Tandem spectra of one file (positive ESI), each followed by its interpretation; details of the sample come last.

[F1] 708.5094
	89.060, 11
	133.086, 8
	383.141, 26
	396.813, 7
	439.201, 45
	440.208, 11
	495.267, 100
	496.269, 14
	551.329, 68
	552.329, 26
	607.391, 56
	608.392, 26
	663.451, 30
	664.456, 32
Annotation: Losses from the precursor: C2H7N to 663.451. Fragments with one fitting formula: 133.086 C6H13O3+, 89.060 C4H9O2+. RT = 754 s

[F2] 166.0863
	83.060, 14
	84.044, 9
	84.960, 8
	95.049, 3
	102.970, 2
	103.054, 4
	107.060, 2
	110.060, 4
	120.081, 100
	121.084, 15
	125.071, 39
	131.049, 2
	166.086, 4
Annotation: [M+H]+ of C9H11NO2; best candidate, uncertain: Phenylalanine, NC(Cc1ccccc1)C(=O)O. Likely class: Carboxylic acids and derivatives. RT = 634 s.
Candidates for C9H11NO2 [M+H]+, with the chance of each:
  Phenylalanine, NC(Cc1ccccc1)C(=O)O, p=0.57
  none of these, p=0.43
Peak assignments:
  m/z 84.044 C4H6NO+
  m/z 103.054 C8H7+
  m/z 120.081 C8H10N+
  m/z 166.086 precursor

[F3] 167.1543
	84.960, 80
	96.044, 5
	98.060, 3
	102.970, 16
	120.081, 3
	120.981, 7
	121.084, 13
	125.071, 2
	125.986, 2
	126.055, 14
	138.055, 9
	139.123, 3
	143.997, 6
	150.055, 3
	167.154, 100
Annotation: Best ion formula, uncertain: C10H19N2+. This spectrum alone may not be enough to confirm it. Much of the strong signal is not assigned to this ion. RT = 524 s

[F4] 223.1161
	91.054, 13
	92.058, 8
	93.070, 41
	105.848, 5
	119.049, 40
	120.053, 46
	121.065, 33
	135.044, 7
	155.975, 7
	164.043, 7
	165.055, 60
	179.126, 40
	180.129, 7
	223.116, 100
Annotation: The ion is C12H16NO3+. The selected precursor is its M+1 isotope peak. RT = 623 s

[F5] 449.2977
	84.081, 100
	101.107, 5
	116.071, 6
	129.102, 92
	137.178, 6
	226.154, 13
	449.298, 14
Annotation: Fragments with one fitting formula: 129.102 C6H13N2O+, 116.071 C5H10NO2+, 101.107 C5H13N2+, 84.081 C5H10N+. Tentative formulas, best first: C20H41N4O7+ (score 0.20, explains 92%). RT = 540 s

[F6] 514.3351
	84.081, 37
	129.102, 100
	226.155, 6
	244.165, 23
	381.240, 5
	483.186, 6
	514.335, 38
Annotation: Fragments with one fitting formula: 129.102 C6H13N2O+, 84.081 C5H10N+. RT = 457 s

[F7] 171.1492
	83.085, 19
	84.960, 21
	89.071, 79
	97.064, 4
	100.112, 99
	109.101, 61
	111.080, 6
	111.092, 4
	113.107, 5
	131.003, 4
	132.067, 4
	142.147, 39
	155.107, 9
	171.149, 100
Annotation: C9H19N2O+; most likely C9H18N2O as [M+H]+. No structure assigned. RT = 727 s.
Candidates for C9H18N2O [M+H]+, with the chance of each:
  1-Cyclohexyl-3-ethylurea, CCNC(=O)NC1CCCCC1, p=0.11
  2-amino-N-cyclohexylpropanamide, CC(N)C(=O)NC1CCCCC1, p=0.07
  none of these, p=0.82
Peak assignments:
  m/z 83.085 C6H11+
  m/z 89.071 C3H9N2O+
  m/z 100.112 C6H14N+
  m/z 109.101 C8H13+
  m/z 111.080 C7H11O+
  m/z 111.092 C6H11N2+
  m/z 113.107 C6H13N2+
  m/z 171.149 precursor

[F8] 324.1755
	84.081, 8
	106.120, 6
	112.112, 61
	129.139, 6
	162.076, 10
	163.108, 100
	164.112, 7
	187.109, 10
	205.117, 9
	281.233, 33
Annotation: C12H26N3O7+; most likely C12H25N3O7 as [M+H]+. No structure assigned. Likely class: Organooxygen compounds. RT = 538 s.
Candidates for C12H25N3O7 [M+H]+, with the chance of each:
  4-O-(6-Amino-6-deoxy-glucopyranosyl)-2-deoxy-streptamine, NCC1OC(OC2C(N)CC(N)C(O)C2O)C(O)C(O)C1O, p=0.25
  Paromamine, NC1CC(N)C(OC2OC(CO)C(O)C(O)C2N)C(O)C1O, p=0.21
  Tobramycin, fragment AB or degraded, NC1CC(N)C(OC2OC(CO)C(O)C(N)C2O)C(O)C1O, p=0.12
  none of these, p=0.42
Peak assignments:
  m/z 84.081 C5H10N+
  m/z 112.112 C7H14N+
  m/z 129.139 C7H17N2+
  m/z 162.076 C6H12NO4+
  m/z 163.108 C6H15N2O3+
  m/z 205.117 C8H17N2O4+

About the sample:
Organism or sample type: Homo sapiens
Mass spectrometer: Q Exactive
Sample: material: sputum; extract: methanol, then water/methanol 4:1; clinical group: cystic fibrosis; method: HILIC positive DDA Q Exactive; treatment: tobramycin
Dataset: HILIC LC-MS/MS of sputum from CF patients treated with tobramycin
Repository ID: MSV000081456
